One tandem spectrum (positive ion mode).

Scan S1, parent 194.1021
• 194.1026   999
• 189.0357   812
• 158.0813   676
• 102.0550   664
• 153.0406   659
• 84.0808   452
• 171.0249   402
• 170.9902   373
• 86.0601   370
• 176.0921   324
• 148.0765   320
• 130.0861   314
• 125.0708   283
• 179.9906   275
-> Best ion formula, uncertain: C7H16NO5+. Elutes at 20 s.

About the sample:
Organism: Mus musculus
Acquired on: Q Exactive
Material: stool
Time: surgery
Extract: methanol-water (1:1)
Treatment: BBS (control)
Strain: C57BL/6N
Sleep: sleep deprivation
Latitude and longitude as deposited: 42.06 N, 87.67 W
Method: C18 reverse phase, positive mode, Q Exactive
Project: ONR Primary - Stool
